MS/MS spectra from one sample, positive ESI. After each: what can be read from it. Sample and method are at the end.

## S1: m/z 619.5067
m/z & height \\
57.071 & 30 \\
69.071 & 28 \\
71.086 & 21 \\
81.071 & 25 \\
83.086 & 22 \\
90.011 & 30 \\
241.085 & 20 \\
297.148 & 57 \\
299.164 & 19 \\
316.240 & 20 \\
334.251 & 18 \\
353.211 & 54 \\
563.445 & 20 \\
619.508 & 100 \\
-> Mass differences fit C4H8 to 563.445. Fragments with one fitting formula: 83.086 C6H11+, 81.071 C6H9+, 71.086 C5H11+, 69.071 C5H9+, 57.071 C4H9+. No formula scored well. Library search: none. Elutes at 469 s.

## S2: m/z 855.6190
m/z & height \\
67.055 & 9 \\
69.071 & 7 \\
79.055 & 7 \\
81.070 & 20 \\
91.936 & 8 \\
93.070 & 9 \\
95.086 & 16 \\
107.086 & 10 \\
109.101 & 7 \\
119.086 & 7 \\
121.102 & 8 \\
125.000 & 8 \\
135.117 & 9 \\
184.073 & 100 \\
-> Fragments with one fitting formula: 135.117 C10H15+, 121.102 C9H13+, 119.086 C9H11+, 109.101 C8H13+, 107.086 C8H11+, 95.086 C7H11+, 93.070 C7H9+, 81.070 C6H9+, 79.055 C6H7+, 69.071 C5H9+, 67.055 C5H7+. No formula scored well. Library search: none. Elutes at 471 s.

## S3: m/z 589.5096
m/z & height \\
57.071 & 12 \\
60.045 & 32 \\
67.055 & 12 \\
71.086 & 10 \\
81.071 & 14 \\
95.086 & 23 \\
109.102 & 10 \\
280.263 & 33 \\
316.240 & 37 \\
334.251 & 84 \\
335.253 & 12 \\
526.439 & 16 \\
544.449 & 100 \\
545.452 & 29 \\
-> Fragments with one fitting formula: 109.102 C8H13+, 95.086 C7H11+, 81.071 C6H9+, 71.086 C5H11+, 67.055 C5H7+, 60.045 C2H6NO+, 57.071 C4H9+. No formula scored well. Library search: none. Elutes at 475 s.

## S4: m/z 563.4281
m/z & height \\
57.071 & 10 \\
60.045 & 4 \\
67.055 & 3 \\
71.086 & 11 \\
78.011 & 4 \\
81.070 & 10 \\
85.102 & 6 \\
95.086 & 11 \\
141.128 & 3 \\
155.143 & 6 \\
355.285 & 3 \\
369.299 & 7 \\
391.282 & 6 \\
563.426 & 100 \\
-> Best ion formula, uncertain: C32H60NaO6+. Elutes at 480 s.
Peak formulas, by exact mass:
57.071 = C4H9+
67.055 = C5H7+
71.086 = C5H11+
81.070 = C6H9+
85.102 = C6H13+
95.086 = C7H11+
141.128 = C9H17O+
155.143 = C10H19O+
391.282 = C22H40NaO4+
563.426 = C32H60NaO6+ (precursor)

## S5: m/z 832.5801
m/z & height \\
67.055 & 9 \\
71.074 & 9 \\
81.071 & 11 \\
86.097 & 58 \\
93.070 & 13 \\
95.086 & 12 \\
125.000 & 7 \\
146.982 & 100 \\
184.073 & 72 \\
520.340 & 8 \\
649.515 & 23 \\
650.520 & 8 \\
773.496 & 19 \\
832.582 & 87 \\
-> Best ion formula, uncertain: C46H84NNaO8P+. Likely class: Glycerophospholipids. Elutes at 482 s.
Peak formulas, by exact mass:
67.055 = C5H7+
81.071 = C6H9+
86.097 = C5H12N+
93.070 = C7H9+
95.086 = C7H11+
146.982 = C2H5NaO4P+
832.582 = C46H84NNaO8P+ (precursor)

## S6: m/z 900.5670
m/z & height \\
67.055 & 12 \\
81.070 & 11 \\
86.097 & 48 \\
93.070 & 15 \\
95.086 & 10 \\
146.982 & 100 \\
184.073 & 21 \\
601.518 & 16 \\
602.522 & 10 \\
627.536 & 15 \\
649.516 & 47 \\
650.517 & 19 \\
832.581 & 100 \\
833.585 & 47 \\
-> Best ion formula, uncertain: C49H84NNaO10P+. Another ion of the same compound would help confirm this. Elutes at 483 s.
Peak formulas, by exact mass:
67.055 = C5H7+
81.070 = C6H9+
86.097 = C5H12N+
93.070 = C7H9+
95.086 = C7H11+
146.982 = C2H5NaO4P+

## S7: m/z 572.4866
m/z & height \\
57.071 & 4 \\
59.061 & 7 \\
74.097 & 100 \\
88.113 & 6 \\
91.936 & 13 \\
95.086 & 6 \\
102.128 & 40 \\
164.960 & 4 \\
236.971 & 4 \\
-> Candidate ion formulas, none certain: C33H66NO6+, score 0.69. If C33H66NO6+: peaks explained: 95.086 C7H11+, 57.071 C4H9+. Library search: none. Elutes at 491 s.

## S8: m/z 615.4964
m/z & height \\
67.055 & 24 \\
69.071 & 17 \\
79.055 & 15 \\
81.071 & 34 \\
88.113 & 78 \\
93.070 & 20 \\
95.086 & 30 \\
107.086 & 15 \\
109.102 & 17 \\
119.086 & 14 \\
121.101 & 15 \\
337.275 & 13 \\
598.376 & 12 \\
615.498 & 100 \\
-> The ion is C39H67O5+. Likely class: Glycerolipids. Elutes at 495 s.
Peak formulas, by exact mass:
67.055 = C5H7+
69.071 = C5H9+
79.055 = C6H7+
81.071 = C6H9+
93.070 = C7H9+
95.086 = C7H11+
107.086 = C8H11+
109.102 = C8H13+
119.086 = C9H11+
121.101 = C9H13+
337.275 = C21H37O3+
615.498 = C39H67O5+ (precursor)

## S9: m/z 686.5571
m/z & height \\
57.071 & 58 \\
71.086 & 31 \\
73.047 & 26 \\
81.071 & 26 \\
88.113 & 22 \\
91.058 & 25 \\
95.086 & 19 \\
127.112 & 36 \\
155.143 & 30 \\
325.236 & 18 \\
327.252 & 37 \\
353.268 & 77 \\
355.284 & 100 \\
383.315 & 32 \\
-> Best ion formula, uncertain: C39H76NO8+. Elutes at 504 s.
Peak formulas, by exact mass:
57.071 = C4H9+
71.086 = C5H11+
81.071 = C6H9+
95.086 = C7H11+
127.112 = C8H15O+
155.143 = C10H19O+
353.268 = C21H37O4+
355.284 = C21H39O4+
383.315 = C23H43O4+

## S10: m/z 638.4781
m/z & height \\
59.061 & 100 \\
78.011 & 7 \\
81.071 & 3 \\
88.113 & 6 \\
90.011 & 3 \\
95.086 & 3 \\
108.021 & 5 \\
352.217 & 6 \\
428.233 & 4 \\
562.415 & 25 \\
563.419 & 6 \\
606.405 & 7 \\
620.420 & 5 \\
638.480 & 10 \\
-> Fragments with one fitting formula: 88.113 C5H14N+, 59.061 C2H7N2+. No formula scored well. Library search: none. Elutes at 506 s.

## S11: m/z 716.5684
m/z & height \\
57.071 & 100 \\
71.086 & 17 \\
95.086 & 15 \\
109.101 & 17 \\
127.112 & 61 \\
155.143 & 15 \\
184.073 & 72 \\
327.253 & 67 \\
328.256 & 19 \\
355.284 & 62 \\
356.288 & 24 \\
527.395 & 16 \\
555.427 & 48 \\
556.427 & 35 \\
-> Fragments with one fitting formula: 109.101 C8H13+, 95.086 C7H11+, 71.086 C5H11+, 57.071 C4H9+. No formula scored well. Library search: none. Elutes at 513 s.

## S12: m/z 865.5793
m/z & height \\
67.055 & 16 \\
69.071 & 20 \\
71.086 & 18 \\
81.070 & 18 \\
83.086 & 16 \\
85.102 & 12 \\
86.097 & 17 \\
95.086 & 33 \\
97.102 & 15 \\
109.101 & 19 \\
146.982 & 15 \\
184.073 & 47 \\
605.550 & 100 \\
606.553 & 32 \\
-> Fragments with one fitting formula: 109.101 C8H13+, 97.102 C7H13+, 95.086 C7H11+, 86.097 C5H12N+, 85.102 C6H13+, 83.086 C6H11+, 81.070 C6H9+, 71.086 C5H11+, 69.071 C5H9+, 67.055 C5H7+. No formula scored well. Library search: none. Elutes at 516 s.

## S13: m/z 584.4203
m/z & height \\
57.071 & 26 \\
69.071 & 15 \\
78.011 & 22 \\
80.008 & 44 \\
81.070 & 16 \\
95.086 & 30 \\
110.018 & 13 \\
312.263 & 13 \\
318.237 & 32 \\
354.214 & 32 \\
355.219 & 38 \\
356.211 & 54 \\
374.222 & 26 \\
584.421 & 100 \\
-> Fragments with one fitting formula: 95.086 C7H11+, 81.070 C6H9+, 69.071 C5H9+, 57.071 C4H9+. No formula scored well. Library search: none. Elutes at 524 s.

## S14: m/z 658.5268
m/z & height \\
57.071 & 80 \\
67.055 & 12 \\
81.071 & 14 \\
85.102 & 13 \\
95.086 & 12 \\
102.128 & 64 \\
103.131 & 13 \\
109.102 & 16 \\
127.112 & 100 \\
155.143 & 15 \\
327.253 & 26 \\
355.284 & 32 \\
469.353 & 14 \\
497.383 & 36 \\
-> Fragments with one fitting formula: 109.102 C8H13+, 102.128 C6H16N+, 95.086 C7H11+, 85.102 C6H13+, 81.071 C6H9+, 67.055 C5H7+, 57.071 C4H9+. Candidate ion formulas, none certain: C37H72NO8+, score 0.44. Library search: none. Elutes at 529 s.

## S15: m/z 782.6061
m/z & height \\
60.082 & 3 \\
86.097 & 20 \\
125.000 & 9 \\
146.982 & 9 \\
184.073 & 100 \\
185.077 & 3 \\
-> Best ion formula, uncertain: C45H85NO7P+. Elutes at 538 s.
Peak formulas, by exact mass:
86.097 = C5H12N+
125.000 = C2H6O4P+
184.073 = C5H15NO4P+

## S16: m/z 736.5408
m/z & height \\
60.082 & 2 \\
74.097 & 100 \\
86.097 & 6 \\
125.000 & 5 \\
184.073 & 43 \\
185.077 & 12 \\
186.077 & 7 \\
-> Fragments with one fitting formula: 86.097 C5H12N+, 74.097 C4H12N+. No formula scored well. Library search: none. Elutes at 548 s.

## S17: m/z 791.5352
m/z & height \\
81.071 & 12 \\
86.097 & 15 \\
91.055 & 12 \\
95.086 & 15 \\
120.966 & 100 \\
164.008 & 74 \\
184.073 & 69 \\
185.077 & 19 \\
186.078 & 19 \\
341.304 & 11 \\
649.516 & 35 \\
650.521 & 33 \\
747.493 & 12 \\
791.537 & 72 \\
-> Best ion formula, uncertain: C43H78NNaO8P+. The selected precursor is its M+1 isotope peak. Elutes at 556 s.

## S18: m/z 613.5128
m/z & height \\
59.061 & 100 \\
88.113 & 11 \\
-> Best ion formula, uncertain: C35H69N2O6+. Another ion of the same compound would help confirm this. Elutes at 556 s.
Peak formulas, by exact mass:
59.061 = C2H7N2+
88.113 = C5H14N+

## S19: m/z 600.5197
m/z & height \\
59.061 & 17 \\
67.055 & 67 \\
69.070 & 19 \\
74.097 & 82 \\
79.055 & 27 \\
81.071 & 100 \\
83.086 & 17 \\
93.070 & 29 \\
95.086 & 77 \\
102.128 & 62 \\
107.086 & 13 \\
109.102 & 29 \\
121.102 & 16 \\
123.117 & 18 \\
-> Candidate ion formulas, none certain: C35H70NO6+, score 0.82. If C35H70NO6+: peaks explained: 123.117 C9H15+, 121.102 C9H13+, 109.102 C8H13+, 107.086 C8H11+, 95.086 C7H11+, 93.070 C7H9+, 83.086 C6H11+, 81.071 C6H9+, 79.055 C6H7+, 69.070 C5H9+, 67.055 C5H7+. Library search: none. Elutes at 562 s.

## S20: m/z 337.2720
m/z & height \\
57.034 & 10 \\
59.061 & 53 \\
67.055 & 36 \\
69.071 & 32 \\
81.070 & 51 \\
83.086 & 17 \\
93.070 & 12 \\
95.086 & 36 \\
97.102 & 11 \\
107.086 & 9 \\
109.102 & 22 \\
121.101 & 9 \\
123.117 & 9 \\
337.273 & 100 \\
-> The ion is C21H37O3+. Elutes at 563 s.
Peak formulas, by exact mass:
57.034 = C3H5O+
67.055 = C5H7+
69.071 = C5H9+
81.070 = C6H9+
83.086 = C6H11+
93.070 = C7H9+
95.086 = C7H11+
97.102 = C7H13+
107.086 = C8H11+
109.102 = C8H13+
121.101 = C9H13+
123.117 = C9H15+
337.273 = C21H37O3+ (precursor)

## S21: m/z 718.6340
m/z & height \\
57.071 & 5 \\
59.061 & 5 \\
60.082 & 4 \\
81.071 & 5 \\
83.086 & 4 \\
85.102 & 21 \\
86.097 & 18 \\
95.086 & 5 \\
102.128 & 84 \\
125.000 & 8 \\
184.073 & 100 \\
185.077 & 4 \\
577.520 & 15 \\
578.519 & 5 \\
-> Fragments with one fitting formula: 102.128 C6H16N+, 86.097 C5H12N+, 85.102 C6H13+, 81.071 C6H9+, 59.061 C2H7N2+. No formula scored well. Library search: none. Elutes at 566 s.

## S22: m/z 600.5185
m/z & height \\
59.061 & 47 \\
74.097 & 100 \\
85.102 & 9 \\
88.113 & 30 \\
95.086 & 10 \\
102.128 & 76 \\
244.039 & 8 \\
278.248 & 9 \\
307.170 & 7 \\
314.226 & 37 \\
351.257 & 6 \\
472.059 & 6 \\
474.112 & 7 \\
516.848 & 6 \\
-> Fragments with one fitting formula: 102.128 C6H16N+, 95.086 C7H11+, 88.113 C5H14N+, 85.102 C6H13+, 74.097 C4H12N+, 59.061 C2H7N2+. No formula scored well. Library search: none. Elutes at 585 s.

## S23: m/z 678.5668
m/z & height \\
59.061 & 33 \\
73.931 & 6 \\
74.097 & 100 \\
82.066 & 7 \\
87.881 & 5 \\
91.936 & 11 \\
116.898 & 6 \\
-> Best ion formula, uncertain: C45H73N3Na+. Elutes at 595 s.
Peak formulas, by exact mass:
59.061 = C2H7N2+
74.097 = C4H12N+
82.066 = C5H8N+

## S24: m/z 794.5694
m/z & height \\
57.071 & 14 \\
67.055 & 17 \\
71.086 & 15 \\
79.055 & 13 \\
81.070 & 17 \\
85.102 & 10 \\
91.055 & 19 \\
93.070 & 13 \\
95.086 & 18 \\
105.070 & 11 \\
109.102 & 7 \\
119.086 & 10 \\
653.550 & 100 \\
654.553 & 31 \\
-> The ion is C45H81NO8P+. Likely class: Glycerophospholipids. Elutes at 601 s.
Peak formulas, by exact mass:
57.071 = C4H9+
67.055 = C5H7+
71.086 = C5H11+
79.055 = C6H7+
81.070 = C6H9+
85.102 = C6H13+
91.055 = C7H7+
93.070 = C7H9+
95.086 = C7H11+
105.070 = C8H9+
109.102 = C8H13+
119.086 = C9H11+

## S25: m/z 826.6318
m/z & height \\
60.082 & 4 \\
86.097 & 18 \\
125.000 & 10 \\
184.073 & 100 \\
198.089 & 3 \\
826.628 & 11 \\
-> Best ion formula, uncertain: C47H89NO8P+. Likely class: Glycerophospholipids. Elutes at 605 s.
Peak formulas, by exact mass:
86.097 = C5H12N+
125.000 = C2H6O4P+
184.073 = C5H15NO4P+
826.628 = C47H89NO8P+ (precursor)

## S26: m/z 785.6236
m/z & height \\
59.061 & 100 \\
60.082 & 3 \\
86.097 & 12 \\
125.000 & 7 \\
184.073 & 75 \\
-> Fragments with one fitting formula: 86.097 C5H12N+, 59.061 C2H7N2+. No formula scored well. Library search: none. Elutes at 608 s.

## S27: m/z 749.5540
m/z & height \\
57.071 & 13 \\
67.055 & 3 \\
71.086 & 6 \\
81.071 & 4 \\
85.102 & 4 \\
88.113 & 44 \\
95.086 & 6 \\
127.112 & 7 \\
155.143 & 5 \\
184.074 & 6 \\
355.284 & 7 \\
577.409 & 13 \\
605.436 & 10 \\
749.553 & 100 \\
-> The ion is C42H78NaO9+. Likely class: Glycerolipids. Another ion of the same compound would help confirm this. Elutes at 609 s.
Peak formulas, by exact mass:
57.071 = C4H9+
67.055 = C5H7+
71.086 = C5H11+
81.071 = C6H9+
85.102 = C6H13+
95.086 = C7H11+
127.112 = C8H15O+
155.143 = C10H19O+
184.074 = C9H12O4+•
577.409 = C32H58NaO7+
749.553 = C42H78NaO9+ (precursor)

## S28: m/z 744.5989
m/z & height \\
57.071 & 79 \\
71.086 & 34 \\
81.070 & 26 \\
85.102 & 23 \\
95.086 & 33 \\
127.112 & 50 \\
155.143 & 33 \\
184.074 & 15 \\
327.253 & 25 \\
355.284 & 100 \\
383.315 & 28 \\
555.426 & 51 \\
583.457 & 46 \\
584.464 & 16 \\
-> C42H82NO9+; most likely C42H78O9 as [M+NH4]+. No structure assigned. Likely class: Glycerolipids. Elutes at 610 s.
Peak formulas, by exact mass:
57.071 = C4H9+
71.086 = C5H11+
81.070 = C6H9+
85.102 = C6H13+
95.086 = C7H11+
127.112 = C8H15O+
155.143 = C10H19O+
184.074 = C9H12O4+•
327.253 = C19H35O4+
355.284 = C21H39O4+
383.315 = C23H43O4+
555.426 = C32H59O7+
583.457 = C34H63O7+
Possible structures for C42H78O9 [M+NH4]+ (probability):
CCCCCCCCCC(=O)OCC(COCC(COC(=O)CCCCCCC)OC(=O)CCCCCCC)OC(=O)CCCCCCCCC (in silico) 4%
CCCCCCCCCC(=O)OC(COCC(COC(=O)CCCCCCC)OC(=O)CCCCCCCCC)COC(=O)CCCCCCC (in silico) 4%
CCCCCCCCCC(=O)OCC(COCC(COC(=O)CCCCCCC)OC(=O)CCCCCCCCC)OC(=O)CCCCCCC (in silico) 3%
not listed 89%

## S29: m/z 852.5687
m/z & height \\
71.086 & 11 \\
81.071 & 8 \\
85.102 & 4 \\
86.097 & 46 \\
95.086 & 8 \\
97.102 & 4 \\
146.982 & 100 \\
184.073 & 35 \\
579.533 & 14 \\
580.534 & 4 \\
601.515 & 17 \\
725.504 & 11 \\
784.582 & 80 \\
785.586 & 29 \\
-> Fragments with one fitting formula: 95.086 C7H11+, 86.097 C5H12N+, 81.071 C6H9+, 71.086 C5H11+. No formula scored well. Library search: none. Elutes at 614 s.

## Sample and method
Organism: Homo sapiens
Extract: chloroform/methanol (2:1)
Material: plasma
Dataset: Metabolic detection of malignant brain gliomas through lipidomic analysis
Keywords: Malignant brain gliomas, Lipidomics
